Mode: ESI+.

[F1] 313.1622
{"peaks": [[67.0546,3],[69.0339,4],[70.0654,3],[81.0337,3],[83.0492,4,"C5H7O+"],[85.0285,5,"C4H5O2+"],[91.0541,3],[95.0492,4,"C6H7O+"],[97.0283,4,"C5H5O2+"],[97.0649,5,"C6H9O+"],[111.0444,5,"C6H7O2+"],[117.0699,100,"C9H9+"],[127.0389,3],[151.0391,50,"C8H7O3+"],[152.0424,5],[169.0498,4,"C8H9O4+"],[175.1112,5,"C12H15O+"],[203.1064,4,"C13H15O2+"],[269.0815,5],[269.1362,7,"C12H22NaO5+ (loss of C2H4O)"],[295.1530,5,"C14H24NaO5+ (loss of H2O)"],[313.1615,89,"C14H26NaO6+ precursor"]]}
What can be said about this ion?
Ion formula probably C14H26NaO6+. This ion alone may not settle the call. Estimated probability 0.76. Retention 2.5 min.

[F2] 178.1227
{"peaks": [[55.0184,5,"C3H3O+"],[58.0656,18,"C3H8N+ dimethyliminium"],[59.0734,2],[88.0217,1],[91.0542,12,"C7H7+ (loss of C4H9NO)"],[105.0699,4,"C8H9+ (loss of C3H7NO)"],[117.0334,2],[119.0491,53,"C8H7O+ from *CC(=O)c1ccccc1"],[120.0525,5],[128.9507,4],[133.0648,6,"C9H9O+ (loss of C2H7N)"],[135.9455,1],[137.0597,4],[145.0283,7],[146.0351,1],[146.9612,2],[147.0441,24],[149.0596,2],[155.9750,1],[161.0597,16],[178.1226,100,"C11H16NO+ precursor"]]}
Identity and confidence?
Likely trimethyl(phenacyl)azanium, C[N+](C)(C)CC(=O)c1ccccc1 (C11H16NO, [M]+). A better scan would help confirm this. Estimated probability 0.72. Retention 1.8 min.
Ranked candidates for C11H16NO [M]+: trimethyl(phenacyl)azanium, C[N+](C)(C)CC(=O)c1ccccc1 (0.72); not listed (0.28)

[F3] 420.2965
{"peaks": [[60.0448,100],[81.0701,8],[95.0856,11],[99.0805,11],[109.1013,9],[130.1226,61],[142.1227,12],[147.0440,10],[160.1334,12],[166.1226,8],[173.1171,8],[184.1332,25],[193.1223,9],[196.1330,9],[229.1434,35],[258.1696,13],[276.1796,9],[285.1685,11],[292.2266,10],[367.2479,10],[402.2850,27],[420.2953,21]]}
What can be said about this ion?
Neutral losses: H2O to 402.2850. Candidate ion formulas, none certain: C21H42NO7+, score 0.79. The first would be C21H41NO7 as [M+H]+. Under C21H42NO7+: peaks explained: 402.2850 C21H40NO6+, 367.2479 C21H35O5+, 292.2266 C18H30NO2+, 276.1796 C13H26NO5+, 258.1696 C13H24NO4+, 229.1434 C12H21O4+, 196.1330 C11H18NO2+, 193.1223 C12H17O2+, 184.1332 C10H18NO2+, 173.1171 C9H17O3+, 166.1226 C10H16NO+, 160.1334 C8H18NO2+, 147.0440 C9H7O2+, 142.1227 C8H16NO+, 130.1226 C7H16NO+, 109.1013 C8H13+, 99.0805 C6H11O+, 95.0856 C7H11+, 81.0701 C6H9+, 60.0448 C2H6NO+. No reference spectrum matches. Retention 2.9 min.

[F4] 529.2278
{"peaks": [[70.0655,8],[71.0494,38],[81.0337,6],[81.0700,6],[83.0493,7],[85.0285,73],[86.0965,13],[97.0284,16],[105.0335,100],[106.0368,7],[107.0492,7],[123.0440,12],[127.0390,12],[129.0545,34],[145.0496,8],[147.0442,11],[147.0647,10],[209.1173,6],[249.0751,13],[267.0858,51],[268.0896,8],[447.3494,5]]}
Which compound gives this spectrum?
Small ions: 86.0965 C5H12N+, 85.0285 C4H5O2+, 83.0493 C5H7O+, 81.0700 C6H9+, 81.0337 C5H5O+, 71.0494 C4H7O+, 70.0655 C4H8N+. Formula: undetermined. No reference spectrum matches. Retention 2.9 min.

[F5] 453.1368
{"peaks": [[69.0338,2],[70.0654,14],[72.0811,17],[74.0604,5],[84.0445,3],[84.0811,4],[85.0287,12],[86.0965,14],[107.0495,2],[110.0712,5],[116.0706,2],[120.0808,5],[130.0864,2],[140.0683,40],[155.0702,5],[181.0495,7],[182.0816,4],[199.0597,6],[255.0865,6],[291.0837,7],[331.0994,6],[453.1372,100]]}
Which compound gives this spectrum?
Neutral losses: C6H10O5 to 291.0837. Small ions: 130.0864 C6H12NO2+, 120.0808 C8H10N+, 116.0706 C5H10NO2+, 107.0495 C7H7O+, 86.0965 C5H12N+, 85.0287 C4H5O2+, 84.0811 C5H10N+, 84.0445 C4H6NO+, 74.0604 C3H8NO+, 72.0811 C4H10N+, 70.0654 C4H8N+, 69.0338 C4H5O+. Often a marker: 86.0965 (leucine or isoleucine immonium), 70.0654 (proline immonium); isomers are possible. Formula: undetermined. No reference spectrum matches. Retention 1.8 min.

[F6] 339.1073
{"peaks": [[69.0338,2],[97.0284,8,"C5H5O2+"],[117.0334,2],[145.0284,29,"C9H5O2+"],[146.0317,3],[177.0546,100,"C10H9O3+"],[178.0579,12],[339.1074,3,"C16H19O8+ precursor"]]}
Annotation?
[M+H-H2O]+ of C16H20O9; a weak lead is HY-N2723, COc1cc(C=CC(=O)OCC2OC(O)C(O)C(O)C2O)ccc1O or something close to it. Likely class: Cinnamic acids and derivatives. Estimated probability 0.51. Retention 2.9 min.
Ranked candidates for C16H20O9 [M+H-H2O]+: HY-N2723, COc1cc(C=CC(=O)OCC2OC(O)C(O)C(O)C2O)ccc1O (0.19); Feruloyl Hexoside, COc1cc(C=CC(=O)OC2OC(CO)C(O)C(O)C2O)ccc1O (0.14); not listed (0.67)

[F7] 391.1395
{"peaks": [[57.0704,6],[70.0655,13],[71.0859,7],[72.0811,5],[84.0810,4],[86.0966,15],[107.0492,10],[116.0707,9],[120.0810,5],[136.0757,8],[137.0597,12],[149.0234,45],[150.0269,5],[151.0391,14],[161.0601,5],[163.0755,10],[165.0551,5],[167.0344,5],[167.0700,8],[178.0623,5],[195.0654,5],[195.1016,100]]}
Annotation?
Small ions: 116.0707 C5H10NO2+, 86.0966 C5H12N+, 72.0811 C4H10N+, 71.0859 C5H11+, 70.0655 C4H8N+, 57.0704 C4H9+. Often a marker: 86.0966 (leucine or isoleucine immonium); isomers are possible. Candidate ion formulas, none certain: C21H19N4O4+, score 0.38. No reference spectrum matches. Retention 2.0 min.

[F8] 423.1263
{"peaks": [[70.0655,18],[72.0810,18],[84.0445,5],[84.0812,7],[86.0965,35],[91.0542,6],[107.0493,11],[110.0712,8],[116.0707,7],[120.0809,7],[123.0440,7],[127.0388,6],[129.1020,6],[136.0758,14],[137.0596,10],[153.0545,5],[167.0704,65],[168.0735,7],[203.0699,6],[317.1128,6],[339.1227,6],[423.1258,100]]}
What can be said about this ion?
Small ions: 136.0758 C8H10NO+, 120.0809 C8H10N+, 116.0707 C5H10NO2+, 107.0493 C7H7O+, 91.0542 C7H7+, 86.0965 C5H12N+, 84.0812 C5H10N+, 84.0445 C4H6NO+, 72.0810 C4H10N+, 70.0655 C4H8N+. Often a marker: 136.0758 (tyrosine immonium), 86.0965 (leucine or isoleucine immonium), 70.0655 (proline immonium); isomers are possible. Formula: undetermined. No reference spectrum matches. Retention 2.1 min.

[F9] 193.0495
{"peaks": [[55.0183,6,"C3H3O+"],[68.9974,6,"C3HO2+"],[81.0700,10],[91.0542,5,"C7H7+"],[93.0699,9,"C7H9+ (loss of C3O4)"],[103.0542,8,"C8H7+ (loss of C2H2O4)"],[119.0491,4,"C8H7O+ (loss of C2H2O3)"],[121.0648,52,"C8H9O+ (loss of C2O3)"],[122.0681,5],[131.0491,6,"C9H7O+ (loss of CH2O3)"],[133.0648,3],[133.1011,4],[135.0440,7,"C8H7O2+ (loss of C2H2O2)"],[147.0441,91,"C9H7O2+ (loss of CH2O2)"],[148.0472,10],[149.0597,100,"C9H9O2+ (loss of CO2)"],[150.0631,11],[161.0598,4],[165.0547,10,"C9H9O3+ (loss of CO)"],[175.0390,51,"C10H7O3+ (loss of H2O)"],[176.0424,7],[193.0495,40,"C10H9O4+ precursor"]]}
Which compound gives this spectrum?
Ion formula probably C10H9O4+. This spectrum alone may not be enough to confirm it. Estimated probability 0.82. Retention 2.3 min.

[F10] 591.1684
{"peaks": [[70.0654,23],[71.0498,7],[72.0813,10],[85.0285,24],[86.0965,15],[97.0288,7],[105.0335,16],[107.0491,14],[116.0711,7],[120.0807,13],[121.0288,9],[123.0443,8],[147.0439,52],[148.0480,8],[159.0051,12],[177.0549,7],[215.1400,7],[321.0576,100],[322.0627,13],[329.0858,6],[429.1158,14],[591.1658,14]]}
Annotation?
Neutral losses: C6H10O5 to 429.1158. Small ions: 123.0443 C7H7O2+, 120.0807 C8H10N+, 116.0711 C5H10NO2+, 97.0288 C5H5O2+, 86.0965 C5H12N+, 85.0285 C4H5O2+, 72.0813 C4H10N+, 71.0498 C4H7O+, 70.0654 C4H8N+. Often a marker: 86.0965 (leucine or isoleucine immonium), 70.0654 (proline immonium); isomers are possible. Formula: undetermined. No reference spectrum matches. Retention 2.8 min.

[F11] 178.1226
{"peaks": [[58.0656,19,"C3H8N+"],[59.0735,1],[88.0217,1],[89.0386,1],[91.0543,12,"C7H7+ (loss of C4H9NO)"],[105.0700,2],[117.0335,6],[119.0492,50,"C8H7O+ (loss of C3H9N)"],[120.0524,4],[128.9508,2],[133.0648,6,"C9H9O+ (loss of C2H7N)"],[134.0222,2],[143.0276,2],[145.0284,21],[146.0318,2],[146.9613,1],[147.0442,3],[149.0600,3],[151.0753,2],[154.0338,1],[161.0598,16],[178.1227,100,"C11H16NO+ precursor"]]}
Annotation?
Likely formula C11H16NO ([M]+, ion C11H16NO+). A better scan would help confirm this. Estimated probability 0.77. Retention 2.0 min.
Ranked candidates for C11H16NO [M]+: (3-formylphenyl)methyl-trimethylazanium, C[N+](C)(C)Cc1cccc(C=O)c1 (0.23); trimethyl(phenacyl)azanium, C[N+](C)(C)CC(=O)c1ccccc1 (0.13); (2-formylphenyl)methyl-trimethylazanium, C[N+](C)(C)Cc1ccccc1C=O (0.08); (4-formylphenyl)methyl-trimethylazanium, C[N+](C)(C)Cc1ccc(C=O)cc1 (0.03); not listed (0.53)

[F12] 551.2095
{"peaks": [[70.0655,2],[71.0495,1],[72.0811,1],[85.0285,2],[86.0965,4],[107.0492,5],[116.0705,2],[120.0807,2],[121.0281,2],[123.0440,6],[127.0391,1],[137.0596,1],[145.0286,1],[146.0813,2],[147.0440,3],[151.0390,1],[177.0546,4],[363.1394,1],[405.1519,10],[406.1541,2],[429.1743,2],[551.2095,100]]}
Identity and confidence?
Neutral losses: C6H10O4 to 405.1519. Small ions: 146.0813 C6H12NO3+, 127.0391 C6H7O3+, 120.0807 C8H10N+, 116.0705 C5H10NO2+, 86.0965 C5H12N+, 85.0285 C4H5O2+, 72.0811 C4H10N+, 71.0495 C4H7O+, 70.0655 C4H8N+. Often a marker: 120.0807 (phenylalanine immonium), 86.0965 (leucine or isoleucine immonium), 70.0655 (proline immonium); isomers are possible. Candidate ion formulas, none certain: C22H35N2O14+, score 0.13. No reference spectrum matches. Retention 2.7 min.

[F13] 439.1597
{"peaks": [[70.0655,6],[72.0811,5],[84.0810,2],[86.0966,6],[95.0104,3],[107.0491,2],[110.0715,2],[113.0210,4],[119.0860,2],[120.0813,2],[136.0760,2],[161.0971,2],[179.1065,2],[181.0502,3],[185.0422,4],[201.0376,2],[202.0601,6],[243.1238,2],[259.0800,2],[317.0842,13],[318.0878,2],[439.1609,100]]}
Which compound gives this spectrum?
Small ions: 136.0760 C8H10NO+, 120.0813 C8H10N+, 119.0860 C9H11+, 86.0966 C5H12N+, 84.0810 C5H10N+, 72.0811 C4H10N+, 70.0655 C4H8N+. Often a marker: 136.0760 (tyrosine immonium), 120.0813 (phenylalanine immonium), 86.0966 (leucine or isoleucine immonium); isomers are possible. Formula: undetermined. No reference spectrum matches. Retention 1.8 min.

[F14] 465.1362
{"peaks": [[70.0655,3],[72.0811,5],[85.0285,3],[86.0966,8],[107.0492,100,"C7H7O+"],[108.0525,7],[120.0810,3],[135.0417,19,"C6H8NaO2+"],[179.0316,81,"C7H8NaO4+"],[180.0351,7],[185.0421,14,"C6H10NaO5+"],[197.0420,12,"C7H10NaO5+"],[241.0836,4,"C13H14NaO3+"],[285.0732,4,"C14H14NaO5+"],[291.0833,3],[309.0938,9,"C13H18NaO7+"],[403.1373,3],[447.1264,42,"C20H24NaO10+ (loss of H2O)"],[448.1294,11],[465.1352,71,"C20H26NaO11+ precursor"]]}
What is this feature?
Ion formula probably C20H26NaO11+. Estimated probability 0.51. Retention 2.1 min.

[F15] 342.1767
{"peaks": [[57.0703,6,"C4H9+"],[70.0655,4],[85.0285,9,"C4H5O2+"],[85.0649,5,"C5H9O+"],[86.0966,26],[99.0805,16,"C6H11O+"],[103.0754,16,"C5H11O2+"],[109.0649,7,"C7H9O+"],[110.0716,8],[117.0910,100,"C6H13O2+"],[118.0944,7],[127.0753,53,"C7H11O2+"],[128.0787,5],[140.0683,7],[156.0767,4],[163.0391,28,"C9H7O3+"],[163.0758,6,"C10H11O2+"],[163.0965,29,"C7H15O4+"],[179.0339,54,"C9H7O4+"],[180.0372,7],[181.0504,5,"C9H9O4+"],[200.1391,4]]}
Which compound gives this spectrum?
Ion formula probably C13H28NO9+. This spectrum alone may not be enough to confirm it. Estimated probability 0.55. Retention 1.6 min.

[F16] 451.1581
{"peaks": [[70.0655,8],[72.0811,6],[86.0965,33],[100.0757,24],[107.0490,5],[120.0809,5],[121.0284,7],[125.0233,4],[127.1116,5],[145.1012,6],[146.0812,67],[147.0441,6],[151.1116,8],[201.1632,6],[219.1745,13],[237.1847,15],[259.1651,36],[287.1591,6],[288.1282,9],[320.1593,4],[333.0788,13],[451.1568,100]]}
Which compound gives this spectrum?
Small ions: 146.0812 C6H12NO3+, 145.1012 C11H13+, 120.0809 C8H10N+, 86.0965 C5H12N+, 72.0811 C4H10N+, 70.0655 C4H8N+. Often a marker: 86.0965 (leucine or isoleucine immonium); isomers are possible. Candidate ion formulas, none certain: C17H27N2O12+, score 0.17. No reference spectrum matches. Retention 2.5 min.

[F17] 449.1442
{"peaks": [[121.0648,2],[123.0440,100,"C7H7O2+"],[124.0473,7],[147.0440,28,"C9H7O2+"],[148.0473,2],[149.0597,17,"C9H9O2+"],[165.0546,5,"C9H9O3+"],[175.0389,8,"C10H7O3+"],[177.0546,3],[193.0494,23,"C10H9O4+"],[194.0528,2],[447.3463,2]]}
Which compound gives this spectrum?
Likely formula C22H24O10 ([M+H]+, ion C22H25O10+). Estimated probability 0.74. Retention 2.6 min.

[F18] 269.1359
{"peaks": [[57.0340,1,"C3H5O+"],[67.0546,1,"C5H7+"],[79.0543,1,"C6H7+"],[81.0700,2,"C6H9+"],[93.0698,4,"C7H9+"],[105.0698,1,"C8H9+"],[107.0489,1,"C7H7O+"],[107.0854,2,"C8H11+"],[121.1011,6,"C9H13+"],[123.0440,7,"C7H7O2+"],[131.0491,2,"C9H7O+"],[131.0855,5,"C10H11+"],[147.0441,1],[149.0961,14,"C10H13O+"],[150.0996,2],[159.0440,9],[167.1066,2,"C10H15O2+"],[177.0546,9],[178.0581,1],[213.1120,15,"C11H17O4+ (loss of CH5NaO)"],[214.1154,2],[269.1356,100,"C12H22NaO5+ precursor"]]}
What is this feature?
Ion formula probably C12H22NaO5+. This ion alone may not settle the call. Estimated probability 0.55. Retention 2.6 min.

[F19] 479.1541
{"peaks": [[85.0284,2],[86.0965,3],[121.0646,3],[123.0439,100,"C7H7O2+"],[124.0473,7],[145.0283,4],[147.0439,69,"C9H7O2+"],[148.0473,6],[149.0596,24,"C9H9O2+"],[150.0631,2],[165.0545,5,"C9H9O3+"],[175.0389,10,"C10H7O3+"],[177.0545,23,"C10H9O3+"],[178.0578,2],[193.0494,35,"C10H9O4+"],[194.0527,4],[195.0650,4],[207.0649,4,"C11H11O4+"],[291.0856,3],[317.0650,7,"C16H13O7+"],[447.3463,3],[479.1505,4,"C23H27O11+ precursor"]]}
Best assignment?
Likely formula C23H26O11 ([M+H]+, ion C23H27O11+). Estimated probability 0.82. Retention 2.7 min.

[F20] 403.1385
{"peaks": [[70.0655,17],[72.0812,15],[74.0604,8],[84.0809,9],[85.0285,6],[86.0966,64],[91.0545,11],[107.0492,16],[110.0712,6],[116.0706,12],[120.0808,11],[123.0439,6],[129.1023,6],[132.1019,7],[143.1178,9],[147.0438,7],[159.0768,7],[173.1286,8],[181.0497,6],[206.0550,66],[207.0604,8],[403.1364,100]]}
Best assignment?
Small ions: 120.0808 C8H10N+, 116.0706 C5H10NO2+, 107.0492 C7H7O+, 91.0545 C7H7+, 86.0966 C5H12N+, 85.0285 C4H5O2+, 84.0809 C5H10N+, 74.0604 C3H8NO+, 72.0812 C4H10N+, 70.0655 C4H8N+. Often a marker: 120.0808 (phenylalanine immonium), 91.0545 (benzyl or tropylium), 86.0966 (leucine or isoleucine immonium); isomers are possible. Formula: undetermined. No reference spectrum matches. Retention 2.4 min.

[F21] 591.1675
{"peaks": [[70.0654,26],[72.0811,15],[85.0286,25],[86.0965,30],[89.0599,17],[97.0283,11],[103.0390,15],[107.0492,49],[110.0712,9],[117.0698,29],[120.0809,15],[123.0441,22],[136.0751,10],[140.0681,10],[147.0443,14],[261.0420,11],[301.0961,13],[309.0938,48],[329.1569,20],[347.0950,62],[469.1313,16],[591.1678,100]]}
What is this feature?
Small ions: 123.0441 C7H7O2+, 120.0809 C8H10N+, 117.0698 C9H9+, 103.0390 C4H7O3+, 89.0599 C4H9O2+, 86.0965 C5H12N+, 85.0286 C4H5O2+, 72.0811 C4H10N+, 70.0654 C4H8N+. Often a marker: 120.0809 (phenylalanine immonium), 89.0599 (polyethylene glycol unit), 86.0965 (leucine or isoleucine immonium); isomers are possible. Candidate ion formulas, none certain: C23H31N2O16+, score 0.09. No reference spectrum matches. Retention 2.5 min.

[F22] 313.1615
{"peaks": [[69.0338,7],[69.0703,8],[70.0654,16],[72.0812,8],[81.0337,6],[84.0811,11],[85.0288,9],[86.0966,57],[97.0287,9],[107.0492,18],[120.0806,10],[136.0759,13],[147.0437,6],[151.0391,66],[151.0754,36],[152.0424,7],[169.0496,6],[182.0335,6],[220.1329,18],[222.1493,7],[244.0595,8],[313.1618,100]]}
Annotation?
Small ions: 120.0806 C8H10N+, 97.0287 C5H5O2+, 86.0966 C5H12N+, 85.0288 C4H5O2+, 84.0811 C5H10N+, 81.0337 C5H5O+, 72.0812 C4H10N+, 70.0654 C4H8N+, 69.0703 C5H9+, 69.0338 C4H5O+. Often a marker: 120.0806 (phenylalanine immonium), 86.0966 (leucine or isoleucine immonium), 84.0811 (lysine or pipecolate immonium); isomers are possible. Formula: undetermined. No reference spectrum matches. Retention 2.1 min.

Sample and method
Organism or sample type: Mus musculus
Instrument: Q Exactive
Run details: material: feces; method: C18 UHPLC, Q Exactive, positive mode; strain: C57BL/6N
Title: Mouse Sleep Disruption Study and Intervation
Keywords: Sleep Disruption
